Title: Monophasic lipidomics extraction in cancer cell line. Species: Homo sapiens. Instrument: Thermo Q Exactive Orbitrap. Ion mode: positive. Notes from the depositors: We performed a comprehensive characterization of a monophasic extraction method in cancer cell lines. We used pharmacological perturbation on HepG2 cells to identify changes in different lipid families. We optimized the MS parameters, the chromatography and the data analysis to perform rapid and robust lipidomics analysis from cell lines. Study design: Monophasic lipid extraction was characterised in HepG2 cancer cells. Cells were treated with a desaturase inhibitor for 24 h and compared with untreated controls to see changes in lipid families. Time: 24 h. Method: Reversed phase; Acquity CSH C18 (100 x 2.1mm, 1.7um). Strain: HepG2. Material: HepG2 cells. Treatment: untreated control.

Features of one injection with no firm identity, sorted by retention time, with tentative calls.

dict(title="F1", energy=22.5, rtSeconds=391, precursorCharge="1+", precursor=478.3890, peaks=[(88.1121,100,"C5H14N+")])
ID: The ion is C29H52NO4+. A better scan would help confirm this.

dict(title="F2", energy=22.5, rtSeconds=392, precursorCharge="1+", precursor=380.2796, peaks=[(102.1278,100,"C6H16N+")])
ID: Tentative composition C22H38NO4+. A better scan would help confirm this.

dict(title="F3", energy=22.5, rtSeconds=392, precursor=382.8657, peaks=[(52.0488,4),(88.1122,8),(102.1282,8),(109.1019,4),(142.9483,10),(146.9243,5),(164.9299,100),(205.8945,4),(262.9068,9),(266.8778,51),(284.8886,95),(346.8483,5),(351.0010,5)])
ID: Likely inorganic or metal-containing ion.

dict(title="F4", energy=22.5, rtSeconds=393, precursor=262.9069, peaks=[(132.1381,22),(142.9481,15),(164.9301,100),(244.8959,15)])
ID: Likely inorganic or metal-containing ion.

dict(title="F5", energy=22.5, rtSeconds=394, precursorCharge="1+", precursor=778.5381, peaks=[(184.0733,100,"C5H15NO4P+"),(778.5371,5,"precursor")])
ID: C44H77NO8P+; most likely C44H76NO8P as [M+H]+. No structure assigned. Class: Glycerophospholipids.

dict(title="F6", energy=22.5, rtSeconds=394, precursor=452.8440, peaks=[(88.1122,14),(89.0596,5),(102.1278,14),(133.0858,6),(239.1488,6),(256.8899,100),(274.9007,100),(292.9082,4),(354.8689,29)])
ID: Likely inorganic or metal-containing ion.

dict(title="F7", energy=22.5, rtSeconds=395, precursorCharge="1+", precursor=279.1590, peaks=[(149.0234,100,"C8H5O3+")])
ID: C16H23O4+; most likely C16H22O4 as [M+H]+. No structure assigned. Class: Benzene and substituted derivatives.
Candidates for C16H22O4 [M+H]+, with the chance of each: Dibutyl phthalate, CCCCOC(=O)c1ccccc1C(=O)OCCCC (44%) | Diisobutyl phthalate, CC(C)COC(=O)c1ccccc1C(=O)OCC(C)C (7%) | Butyl isobutyl phthalate, CCCCOC(=O)c1ccccc1C(=O)OCC(C)C (6%) | Octyl hydrogen phthalate, CCCCCCCCOC(=O)c1ccccc1C(=O)O (5%) | not listed (38%)

dict(title="F8", energy=22.5, rtSeconds=398, precursorCharge="1+", precursor=716.5218, peaks=[(162.9554,7),(184.0734,100,"C5H15NO4P+"),(657.3864,8)])
ID: Tentative composition C39H75NO8P+.

dict(title="F9", energy=22.5, rtSeconds=398, precursorCharge="1+", precursor=750.5643, peaks=[(184.0733,100,"C5H15NO4P+"),(750.5629,7,"precursor")])
ID: The ion is C40H81NO9P+. Class: Glycerophospholipids.

dict(title="F10", energy=22.5, rtSeconds=399, precursorCharge="1+", precursor=764.5438, peaks=[(88.1120,5),(102.1280,5),(311.2581,100,"C19H35O3+"),(339.2890,82,"C21H39O3+")])
ID: Tentative composition C40H79NO10P+.

dict(title="F11", energy=22.5, rtSeconds=400, precursorCharge="1+", precursor=742.5375, peaks=[(184.0733,100,"C5H15NO4P+")])
ID: Tentative composition C41H77NO8P+. Class: Glycerophospholipids.

dict(title="F12", energy=22.5, rtSeconds=401, precursorCharge="1+", precursor=380.2793, peaks=[(102.1278,100,"C6H16N+")])
ID: Tentative composition C22H38NO4+. A better scan would help confirm this.

dict(title="F13", energy=22.5, rtSeconds=402, precursorCharge="1+", precursor=876.5594, peaks=[(339.2907,25,"C21H39O3+"),(599.5033,100,"C39H67O4+")])
ID: C45H83NO13P+; most likely C45H79O13P as [M+NH4]+. No structure assigned.

dict(title="F14", energy=22.5, rtSeconds=403, precursorCharge="1+", precursor=279.1588, peaks=[(149.0234,100,"C8H5O3+")])
ID: C16H23O4+; most likely C16H22O4 as [M+H]+. No structure assigned. Class: Benzene and substituted derivatives.
Candidates for C16H22O4 [M+H]+, with the chance of each: Dibutyl phthalate, CCCCOC(=O)c1ccccc1C(=O)OCCCC (44%) | Diisobutyl phthalate, CC(C)COC(=O)c1ccccc1C(=O)OCC(C)C (8%) | Butyl isobutyl phthalate, CCCCOC(=O)c1ccccc1C(=O)OCC(C)C (6%) | Octyl hydrogen phthalate, CCCCCCCCOC(=O)c1ccccc1C(=O)O (5%) | not listed (37%)

dict(title="F15", energy=22.5, rtSeconds=403, precursorCharge="1+", precursor=675.5438, peaks=[(184.0733,100,"C5H15NO4P+")])
ID: Probably SM 32:1;O2, C37H75N2O6P, as [M+H]+.

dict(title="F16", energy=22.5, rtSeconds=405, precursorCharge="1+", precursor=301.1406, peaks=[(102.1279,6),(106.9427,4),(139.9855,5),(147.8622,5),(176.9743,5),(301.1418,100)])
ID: The ion is C16H22NaO4+. Another ion of the same compound would help confirm this.

dict(title="F17", energy=22.5, rtSeconds=408, precursorCharge="1+", precursor=762.5065, peaks=[(95.0860,10,"C7H11+"),(114.9399,7),(184.0734,98,"C5H15NO4P+"),(337.2748,44,"C21H37O3+"),(365.2876,7),(408.2286,9,"C22H35NO4P+"),(621.4861,100),(747.5451,9)])
ID: The ion is C43H73NO8P+. Class: Glycerophospholipids.

dict(title="F18", energy=22.5, rtSeconds=409, precursorCharge="1+", precursor=742.5370, peaks=[(184.0734,100,"C5H15NO4P+"),(742.5437,6,"precursor")])
ID: Tentative composition C41H77NO8P+.

dict(title="F19", energy=22.5, rtSeconds=409, precursorCharge="1+", precursor=380.2793, peaks=[(102.1277,100,"C6H16N+")])
ID: Tentative composition C22H38NO4+. A better scan would help confirm this.

dict(title="F20", energy=22.5, rtSeconds=410, precursorCharge="1+", precursor=748.5480, peaks=[(184.0734,100,"C5H15NO4P+"),(748.5386,7)])
ID: C40H79NO9P+; most likely C40H78NO9P as [M+H]+. No structure assigned. A better scan would help confirm this.

dict(title="F21", energy=22.5, rtSeconds=410, precursorCharge="1+", precursor=780.5531, peaks=[(184.0734,100,"C5H15NO4P+"),(780.5636,5)])
ID: C44H79NO8P+; most likely C44H78NO8P as [M+H]+. No structure assigned. Class: Glycerophospholipids.

dict(title="F22", energy=22.5, rtSeconds=412, precursorCharge="1+", precursor=575.5036, peaks=[(53.8983,3),(63.9450,5),(69.0700,4,"C5H9+"),(76.0948,3),(81.0698,7,"C6H9+"),(83.0856,3,"C6H11+"),(95.0857,8,"C7H11+"),(97.1013,7,"C7H13+"),(97.8647,4),(109.1016,7,"C8H13+"),(135.1171,5,"C10H15+"),(237.2206,8,"C16H29O+"),(265.2542,4,"C18H33O+"),(526.5791,5),(575.5046,100,"precursor")])
ID: Tentative composition C37H67O4+.
Candidates, with the chance of each: CCCCCCCCCCCC1CCC(C2CCC(CCCCCCCCCCCCCC3=CC(C)OC3=O)O2)O1 as [M+H]+ (13%) | reticulation-1, CCCCCCCCCCCCC(O)C1CCC(C(O)CCCCCCCCCCCCCCC2=CC(C)OC2=O)O1 as [M+H-H2O]+ (3%) | not listed (84%)

dict(title="F23", energy=22.5, rtSeconds=413, precursorCharge="1+", precursor=716.5231, peaks=[(184.0733,100,"C5H15NO4P+"),(716.5211,7,"precursor")])
ID: Tentative composition C39H75NO8P+. Class: Glycerophospholipids.

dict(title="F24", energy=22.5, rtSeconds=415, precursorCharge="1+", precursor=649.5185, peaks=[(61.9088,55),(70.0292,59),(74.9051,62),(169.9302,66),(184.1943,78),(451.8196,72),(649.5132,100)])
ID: Likely inorganic or metal-containing ion.

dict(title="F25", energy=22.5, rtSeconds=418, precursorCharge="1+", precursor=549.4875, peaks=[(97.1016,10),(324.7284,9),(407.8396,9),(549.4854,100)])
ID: Tentative composition C35H65O4+. A better scan would help confirm this.
